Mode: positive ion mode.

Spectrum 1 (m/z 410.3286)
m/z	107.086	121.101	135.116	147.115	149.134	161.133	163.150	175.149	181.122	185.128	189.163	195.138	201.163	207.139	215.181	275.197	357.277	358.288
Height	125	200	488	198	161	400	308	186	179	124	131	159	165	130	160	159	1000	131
ion	C8H11+	C9H13+	C10H15+	C11H15+	C11H17+	C12H17+	C12H19+	C13H19+	C11H17O2+	-	C14H21+	C12H19O2+	C15H21+	C13H19O2+	C16H23+	-	C24H37O2+ (loss of 2 H2O + NH3)	-
ID: Likely Deoxycholic acid, CC(CCC(=O)O)C1CCC2C3CCC4CC(O)CCC4(C)C3CC(O)C12C or a close isomer (C24H40O4, [M+NH4]+). Elutes at 360 s.
Possible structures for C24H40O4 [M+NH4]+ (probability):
  Deoxycholic acid, CC(CCC(=O)O)C1CCC2C3CCC4CC(O)CCC4(C)C3CC(O)C12C (39%)
  Hyodeoxycholic acid, CC(CCC(=O)O)C1CCC2C3CC(O)C4CC(O)CCC4(C)C3CCC12C (8%)
  ChenoDeoxyCholic acid, CC(CCC(=O)O)C1CCC2C3C(O)CC4CC(O)CCC4(C)C3CCC12C (8%)
  CC(CCC(=O)O)C1CCC2C3CCC4CC(O)CCC4(C)C3C(O)CC12C (4%)
  11beta,12beta-Dihydroxy-5beta-cholan-24-oic Acid, CC(CCC(=O)O)C1CCC2C3CCC4CCCCC4(C)C3C(O)C(O)C12C (4%)
  something else (37%)

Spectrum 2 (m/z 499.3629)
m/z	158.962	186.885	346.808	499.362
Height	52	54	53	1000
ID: The ion is C26H52NaO7+. This ion alone may not settle the call. Elutes at 523 s.

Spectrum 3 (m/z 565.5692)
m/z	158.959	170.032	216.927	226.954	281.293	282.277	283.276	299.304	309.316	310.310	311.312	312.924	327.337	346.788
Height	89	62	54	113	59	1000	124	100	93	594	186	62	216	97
ion	-	-	-	-	C18H37N2+	C18H36NO+	C17H35N2O+	C18H39N2O+	C21H41O+	C20H40NO+	-	-	C20H43N2O+	-
ID: [M+H]+ of C36H72N2O2; a weak lead is N-[2-(hexadecanoylamino)ethyl]octadecanamide, CCCCCCCCCCCCCCCCCC(=O)NCCNC(=O)CCCCCCCCCCCCCCC or something close to it. A better scan would help confirm this. Elutes at 789 s.
Possible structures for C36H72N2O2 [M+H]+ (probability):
  N-[2-(hexadecanoylamino)ethyl]octadecanamide, CCCCCCCCCCCCCCCCCC(=O)NCCNC(=O)CCCCCCCCCCCCCCC (68%)
  something else (32%)

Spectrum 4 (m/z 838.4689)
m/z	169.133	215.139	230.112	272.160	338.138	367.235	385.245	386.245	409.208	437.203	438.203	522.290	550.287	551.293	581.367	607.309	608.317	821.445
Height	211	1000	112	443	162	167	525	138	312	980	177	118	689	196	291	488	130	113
ion	C9H17N2O+	C10H19N2O3+	-	-	-	-	-	-	-	-	-	-	-	-	-	-	-	C38H61N8O12+ (loss of NH3)
ID: Tentative composition C38H64N9O12+. This ion alone may not settle the call. Elutes at 221 s.

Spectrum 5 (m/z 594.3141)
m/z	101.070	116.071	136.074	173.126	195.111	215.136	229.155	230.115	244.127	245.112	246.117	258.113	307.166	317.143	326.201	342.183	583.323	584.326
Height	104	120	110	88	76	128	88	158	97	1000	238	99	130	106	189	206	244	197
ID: Fragments with one fitting formula: 116.071 C5H10NO2+, 101.070 C4H9N2O+. Formula: undetermined. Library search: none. Elutes at 225 s.

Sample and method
Acquired on: maXis
Setting: bioreactor
Treatment: Chenodeoxycholic acid
Time: 6 h
Title: Bile Acid Bioreactor Samples
